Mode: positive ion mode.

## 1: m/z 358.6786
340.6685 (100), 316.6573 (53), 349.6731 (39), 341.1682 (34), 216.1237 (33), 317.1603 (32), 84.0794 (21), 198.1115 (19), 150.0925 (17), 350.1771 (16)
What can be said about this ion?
Losses from the precursor: H2O to 340.6685. Fragments with one fitting formula: 84.0794 C5H10N+. Commonly read as 84.0794 (lysine or pipecolate immonium), though other structures fit. It comes off at 2.4 min.

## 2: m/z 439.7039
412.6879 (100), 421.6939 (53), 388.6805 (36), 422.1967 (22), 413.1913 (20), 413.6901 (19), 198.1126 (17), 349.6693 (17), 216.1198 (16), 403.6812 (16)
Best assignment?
Losses from the precursor: H2O to 421.6939, 2 H2O to 403.6812. It comes off at 2.4 min.

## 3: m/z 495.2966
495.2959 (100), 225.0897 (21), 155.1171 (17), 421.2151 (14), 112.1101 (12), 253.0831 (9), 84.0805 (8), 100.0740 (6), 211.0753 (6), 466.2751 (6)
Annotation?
Fragments with one fitting formula: 84.0805 C5H10N+. Commonly read as 84.0805 (lysine or pipecolate immonium), though other structures fit. It comes off at 2.4 min.

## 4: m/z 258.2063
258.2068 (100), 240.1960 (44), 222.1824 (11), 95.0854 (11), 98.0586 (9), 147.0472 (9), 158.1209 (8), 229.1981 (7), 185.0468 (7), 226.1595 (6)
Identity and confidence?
Likely formula C14H27NO3 ([M+H]+, ion C14H28NO3+). It comes off at 2.4 min.

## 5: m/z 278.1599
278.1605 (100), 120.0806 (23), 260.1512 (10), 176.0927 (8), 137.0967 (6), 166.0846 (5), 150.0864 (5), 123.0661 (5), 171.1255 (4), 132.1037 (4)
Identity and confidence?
Fragments with one fitting formula: 137.0967 C9H13O+. It comes off at 2.5 min.

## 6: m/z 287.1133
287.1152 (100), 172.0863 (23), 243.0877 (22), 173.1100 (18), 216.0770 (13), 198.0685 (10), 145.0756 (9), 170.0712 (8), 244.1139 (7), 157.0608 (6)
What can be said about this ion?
Unassigned. It comes off at 2.5 min.

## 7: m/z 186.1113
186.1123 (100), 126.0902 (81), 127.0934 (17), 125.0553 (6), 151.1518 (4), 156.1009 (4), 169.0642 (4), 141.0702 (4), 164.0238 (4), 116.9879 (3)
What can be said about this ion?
Likely formula C9H15NO3 ([M+H]+, ion C9H16NO3+). This scan alone may not settle the call. It comes off at 2.5 min.
Peak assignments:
126.0902 C7H12NO+ loss of C2H4O2
156.1009 C8H14NO2+ loss of CH2O
186.1123 precursor

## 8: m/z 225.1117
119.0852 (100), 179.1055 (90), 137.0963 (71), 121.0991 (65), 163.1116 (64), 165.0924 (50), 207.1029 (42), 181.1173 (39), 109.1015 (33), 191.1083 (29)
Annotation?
The ion is C12H17O4+. It comes off at 2.5 min.

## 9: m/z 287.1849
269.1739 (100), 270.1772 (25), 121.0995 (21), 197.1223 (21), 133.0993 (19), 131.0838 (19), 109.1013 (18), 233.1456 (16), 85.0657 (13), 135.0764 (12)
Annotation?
Ion formula probably C15H27O5+. This ion alone may not settle the call. It comes off at 2.5 min.
Peak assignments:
109.1013 C8H13+
121.0995 C9H13+
131.0838 C10H11+
269.1739 C15H25O4+ loss of H2O

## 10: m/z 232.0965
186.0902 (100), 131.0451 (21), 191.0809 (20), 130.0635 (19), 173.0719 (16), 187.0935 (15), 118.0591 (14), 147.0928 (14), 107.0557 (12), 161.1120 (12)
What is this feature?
Likely formula C13H13NO3 ([M+H]+, ion C13H14NO3+). It comes off at 2.6 min.

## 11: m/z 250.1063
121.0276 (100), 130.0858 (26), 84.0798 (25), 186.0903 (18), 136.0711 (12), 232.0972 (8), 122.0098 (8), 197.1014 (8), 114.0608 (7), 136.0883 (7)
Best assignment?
Likely formula C13H15NO4 ([M+H]+, ion C13H16NO4+). It comes off at 2.6 min.
Peak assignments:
84.0798 C5H10N+
121.0276 C7H5O2+
130.0858 C6H12NO2+
186.0903 C12H12NO+ loss of CH2O2 + H2O
232.0972 C13H14NO3+ loss of H2O

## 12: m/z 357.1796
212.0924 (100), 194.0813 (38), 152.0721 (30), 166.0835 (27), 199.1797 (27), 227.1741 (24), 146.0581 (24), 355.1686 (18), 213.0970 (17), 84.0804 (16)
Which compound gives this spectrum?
Fragments with one fitting formula: 84.0804 C5H10N+. Commonly read as 84.0804 (lysine or pipecolate immonium), though other structures fit. It comes off at 2.6 min.

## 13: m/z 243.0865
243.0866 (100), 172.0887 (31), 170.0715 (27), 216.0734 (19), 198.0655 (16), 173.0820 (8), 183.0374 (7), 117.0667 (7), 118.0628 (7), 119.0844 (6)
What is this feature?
The ion is C12H11N4O2+. It comes off at 2.7 min.

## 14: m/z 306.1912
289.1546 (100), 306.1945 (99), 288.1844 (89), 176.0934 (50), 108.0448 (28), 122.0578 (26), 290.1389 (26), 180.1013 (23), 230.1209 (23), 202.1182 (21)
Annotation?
Fragments with one fitting formula: 108.0448 C6H6NO+. It comes off at 2.7 min.

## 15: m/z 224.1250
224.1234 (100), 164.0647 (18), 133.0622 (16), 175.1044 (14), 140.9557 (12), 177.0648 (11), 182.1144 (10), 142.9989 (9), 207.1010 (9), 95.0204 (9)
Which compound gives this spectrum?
The ion is C10H19NNaO3+. This ion alone may not settle the call. It comes off at 2.8 min.
